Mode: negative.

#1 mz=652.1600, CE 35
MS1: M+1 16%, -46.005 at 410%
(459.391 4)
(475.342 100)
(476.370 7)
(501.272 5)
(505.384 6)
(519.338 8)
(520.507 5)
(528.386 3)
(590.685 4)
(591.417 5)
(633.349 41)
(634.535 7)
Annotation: Ion formula probably C29H31O17-. What was isolated is the M+1 isotope of that ion. Elutes at 3139 s.

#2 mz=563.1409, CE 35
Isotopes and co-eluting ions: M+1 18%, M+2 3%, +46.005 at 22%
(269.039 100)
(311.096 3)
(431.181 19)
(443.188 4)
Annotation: Tentative formulas, best first: C18H33N2O14P2- 0.40. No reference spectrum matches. Elutes at 3188 s.

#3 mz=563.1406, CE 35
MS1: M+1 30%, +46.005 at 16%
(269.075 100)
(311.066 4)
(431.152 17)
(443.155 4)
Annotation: Ion formula probably C26H27O14-. Another ion of the same compound would help confirm this. Much of the strong signal is not assigned to this ion. Elutes at 3280 s.

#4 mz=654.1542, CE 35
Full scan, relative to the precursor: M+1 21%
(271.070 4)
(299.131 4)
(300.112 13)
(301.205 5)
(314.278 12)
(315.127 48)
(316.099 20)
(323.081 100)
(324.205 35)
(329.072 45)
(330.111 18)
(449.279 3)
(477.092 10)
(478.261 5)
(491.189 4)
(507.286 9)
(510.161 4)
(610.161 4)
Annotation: Tentative formulas, best first: C23H33N3O17P- 0.20. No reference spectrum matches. Elutes at 3334 s.

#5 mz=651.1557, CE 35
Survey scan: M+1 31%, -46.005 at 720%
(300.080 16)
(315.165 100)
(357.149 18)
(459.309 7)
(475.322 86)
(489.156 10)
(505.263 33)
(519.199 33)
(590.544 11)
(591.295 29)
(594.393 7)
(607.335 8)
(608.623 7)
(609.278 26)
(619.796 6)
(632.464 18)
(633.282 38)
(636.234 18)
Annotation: Ion formula probably C29H31O17-. Another ion of the same compound would help confirm this. Much of the strong signal is not assigned to this ion. Elutes at 2884 s.

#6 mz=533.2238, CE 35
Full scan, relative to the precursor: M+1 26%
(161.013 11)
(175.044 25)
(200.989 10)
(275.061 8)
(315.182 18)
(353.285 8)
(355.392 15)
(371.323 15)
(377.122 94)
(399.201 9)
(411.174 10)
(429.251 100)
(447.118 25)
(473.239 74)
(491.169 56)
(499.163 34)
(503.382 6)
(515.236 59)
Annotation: Ion formula probably C24H37O13-. Much of the strong signal is not assigned to this ion. Elutes at 3089 s.

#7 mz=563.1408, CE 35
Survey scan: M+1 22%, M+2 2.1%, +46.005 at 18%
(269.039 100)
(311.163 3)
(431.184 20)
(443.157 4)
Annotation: [M-H]- of C26H28O14; a weak lead is Apiin, O=c1cc(-c2ccc(O)cc2)oc2cc(OC3OC(CO)C(O)C(O)C3OC3OCC(O)(CO)C3O)cc(O)c12 or something close to it. Estimated probability 0.63. Elutes at 3223 s.
Chance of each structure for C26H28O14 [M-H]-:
Apiin, O=c1cc(-c2ccc(O)cc2)oc2cc(OC3OC(CO)C(O)C(O)C3OC3OCC(O)(CO)C3O)cc(O)c12, p=10%
something else, p=90%

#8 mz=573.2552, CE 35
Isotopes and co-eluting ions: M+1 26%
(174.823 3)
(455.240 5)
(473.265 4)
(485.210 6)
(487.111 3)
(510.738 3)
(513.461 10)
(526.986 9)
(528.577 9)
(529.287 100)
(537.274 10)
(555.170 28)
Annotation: Ion formula probably C27H41O13-. Much of the strong signal is not assigned to this ion. Elutes at 3239 s.

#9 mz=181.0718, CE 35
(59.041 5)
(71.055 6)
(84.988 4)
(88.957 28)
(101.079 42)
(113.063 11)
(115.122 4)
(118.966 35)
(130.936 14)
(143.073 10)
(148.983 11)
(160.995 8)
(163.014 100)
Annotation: Ion formula probably C6H13O6-. Much of the strong signal is not assigned to this ion. The spectrum may be mixed. Elutes at 3322 s.

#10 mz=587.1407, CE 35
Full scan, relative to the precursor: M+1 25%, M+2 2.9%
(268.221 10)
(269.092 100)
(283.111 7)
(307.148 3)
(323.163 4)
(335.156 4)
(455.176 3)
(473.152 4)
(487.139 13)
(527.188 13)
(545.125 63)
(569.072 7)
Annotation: Ion formula probably C28H27O14-. Another ion of the same compound would help confirm this. Much of the strong signal is not assigned to this ion. Elutes at 3140 s.

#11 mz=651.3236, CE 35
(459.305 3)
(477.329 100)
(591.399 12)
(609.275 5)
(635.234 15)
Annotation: Tentative formulas, best first: C38H46F3N2O2S- 0.34. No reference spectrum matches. The spectrum may be mixed. Elutes at 3201 s.

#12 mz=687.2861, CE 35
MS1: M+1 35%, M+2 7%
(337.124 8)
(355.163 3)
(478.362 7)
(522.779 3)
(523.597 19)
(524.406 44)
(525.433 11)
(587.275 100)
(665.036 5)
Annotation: Ion formula probably C32H47O16-. Elutes at 3179 s.

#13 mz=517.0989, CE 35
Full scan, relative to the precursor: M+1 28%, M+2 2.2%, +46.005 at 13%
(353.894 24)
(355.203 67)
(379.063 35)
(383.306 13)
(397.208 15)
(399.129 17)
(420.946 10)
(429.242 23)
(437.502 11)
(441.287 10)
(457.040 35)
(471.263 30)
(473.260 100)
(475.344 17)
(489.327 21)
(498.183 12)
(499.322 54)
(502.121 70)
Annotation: Ion formula probably C24H21O13-. Much of the strong signal is not assigned to this ion. Elutes at 3060 s.

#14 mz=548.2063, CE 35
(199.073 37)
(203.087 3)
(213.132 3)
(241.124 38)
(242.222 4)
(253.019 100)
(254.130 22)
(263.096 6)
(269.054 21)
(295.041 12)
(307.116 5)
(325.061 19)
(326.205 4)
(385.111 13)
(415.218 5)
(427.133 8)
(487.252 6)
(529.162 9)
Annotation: Tentative formulas, best first: C26H34N3O8S- 0.20. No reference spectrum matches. The spectrum may be mixed. Elutes at 3102 s.

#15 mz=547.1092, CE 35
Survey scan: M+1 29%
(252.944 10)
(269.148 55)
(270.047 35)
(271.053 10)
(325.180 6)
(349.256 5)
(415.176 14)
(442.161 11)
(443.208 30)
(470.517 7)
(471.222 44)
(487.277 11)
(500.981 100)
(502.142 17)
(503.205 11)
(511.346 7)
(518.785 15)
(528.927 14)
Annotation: Ion formula probably C25H23O14-. Much of the strong signal is not assigned to this ion. Elutes at 3142 s.

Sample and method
Listed for the study as a whole: Petroselinum crispum, blank sample
Mass spectrometer: LTQ-FT (Thermo Fisher Scientific)
Run details: cultivar: Paramount; treatment: greenhouse grown, 15N labeled; tissue: shoot; organism: Petroselinum crispum
Project: LC-MS analysis of parsley
